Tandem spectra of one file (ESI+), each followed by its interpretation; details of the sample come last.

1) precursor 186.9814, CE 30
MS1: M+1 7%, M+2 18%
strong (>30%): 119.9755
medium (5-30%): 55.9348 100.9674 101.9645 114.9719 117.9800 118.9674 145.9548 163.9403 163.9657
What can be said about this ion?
Likely inorganic or metal-containing ion. Elutes at 3 s.

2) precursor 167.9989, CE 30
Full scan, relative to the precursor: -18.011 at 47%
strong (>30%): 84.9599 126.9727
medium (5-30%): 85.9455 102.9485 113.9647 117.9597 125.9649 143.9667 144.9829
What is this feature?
Likely inorganic or metal-containing ion. Elutes at 3 s.

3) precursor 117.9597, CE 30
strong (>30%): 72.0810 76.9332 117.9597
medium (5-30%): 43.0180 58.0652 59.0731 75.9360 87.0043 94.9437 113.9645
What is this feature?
Likely inorganic or metal-containing ion. This scan alone may not settle the call. The spectrum may be mixed. Elutes at 3 s.

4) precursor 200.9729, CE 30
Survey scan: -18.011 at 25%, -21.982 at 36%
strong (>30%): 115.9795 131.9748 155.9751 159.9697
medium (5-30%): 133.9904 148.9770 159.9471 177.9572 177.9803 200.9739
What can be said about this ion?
Likely inorganic or metal-containing ion. Elutes at 2 s.

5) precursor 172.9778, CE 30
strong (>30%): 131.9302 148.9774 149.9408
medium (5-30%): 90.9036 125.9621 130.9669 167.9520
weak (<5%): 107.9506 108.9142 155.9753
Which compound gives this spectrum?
Likely inorganic or metal-containing ion. The spectrum may be mixed. Elutes at 3 s.

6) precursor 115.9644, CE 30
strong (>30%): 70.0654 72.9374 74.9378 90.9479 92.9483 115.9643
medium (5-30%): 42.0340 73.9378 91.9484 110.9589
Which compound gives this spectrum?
Likely inorganic or metal-containing ion. Elutes at 2 s.

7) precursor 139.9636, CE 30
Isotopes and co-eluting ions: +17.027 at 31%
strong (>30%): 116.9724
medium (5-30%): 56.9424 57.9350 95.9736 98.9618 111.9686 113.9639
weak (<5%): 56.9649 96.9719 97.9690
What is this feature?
Likely inorganic or metal-containing ion. Elutes at 2 s.

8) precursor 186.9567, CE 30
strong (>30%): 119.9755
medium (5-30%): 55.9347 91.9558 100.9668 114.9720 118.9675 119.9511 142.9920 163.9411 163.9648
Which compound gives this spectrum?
Likely inorganic or metal-containing ion. The spectrum may be mixed. Elutes at 3 s.

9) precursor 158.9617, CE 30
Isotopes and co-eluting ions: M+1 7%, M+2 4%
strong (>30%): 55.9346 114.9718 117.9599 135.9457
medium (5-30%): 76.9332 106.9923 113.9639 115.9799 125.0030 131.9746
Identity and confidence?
Likely inorganic or metal-containing ion. Elutes at 1 s.

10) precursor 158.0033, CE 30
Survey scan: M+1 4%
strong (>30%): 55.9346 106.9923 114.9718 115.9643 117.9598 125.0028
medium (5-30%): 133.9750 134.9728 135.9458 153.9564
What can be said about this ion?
Likely inorganic or metal-containing ion. Elutes at 3 s.

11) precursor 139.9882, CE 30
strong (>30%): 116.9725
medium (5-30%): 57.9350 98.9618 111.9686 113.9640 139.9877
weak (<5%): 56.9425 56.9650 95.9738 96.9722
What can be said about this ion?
Likely inorganic or metal-containing ion. The spectrum may be mixed. Elutes at 2 s.

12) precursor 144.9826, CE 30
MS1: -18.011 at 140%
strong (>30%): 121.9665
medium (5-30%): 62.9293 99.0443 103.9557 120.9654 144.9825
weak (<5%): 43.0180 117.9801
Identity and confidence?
Likely inorganic or metal-containing ion. Elutes at 2 s.

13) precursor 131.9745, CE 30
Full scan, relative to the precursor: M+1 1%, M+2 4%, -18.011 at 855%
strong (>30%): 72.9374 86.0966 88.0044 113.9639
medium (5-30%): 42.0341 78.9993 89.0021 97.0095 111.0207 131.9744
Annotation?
Likely iron adduct ion: FeC2H6NO2+. This scan alone may not settle the call. Elutes at 1 s.

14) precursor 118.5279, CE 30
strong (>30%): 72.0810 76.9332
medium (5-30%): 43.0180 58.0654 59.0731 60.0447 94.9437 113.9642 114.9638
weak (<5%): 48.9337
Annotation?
Unassigned. The spectrum may be mixed. Elutes at 2 s.

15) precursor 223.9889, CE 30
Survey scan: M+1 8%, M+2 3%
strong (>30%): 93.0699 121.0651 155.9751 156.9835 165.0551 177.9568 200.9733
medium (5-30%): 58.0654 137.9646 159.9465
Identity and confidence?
No confident match or formula. Elutes at 2 s.

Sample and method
Source: Staphylococcus xylosus
MS platform: Thermo Orbitrap Exploris 120
Study design: Psychrophilic and thermophilic bacterial isolates from raw cow milk were re-inoculated into sterilized milk to profile their metabolites. The study asks how the two groups differ in metabolic signatures relevant to milk spoilage and safety. Each isolate has one run per ion mode.
This injection: treatment: psychrophilic isolate inoculated, 6.5 C for 10 days; method: positive ion mode; group: psychrophile; strain: isolate E63; material: sterilized milk culture
Project: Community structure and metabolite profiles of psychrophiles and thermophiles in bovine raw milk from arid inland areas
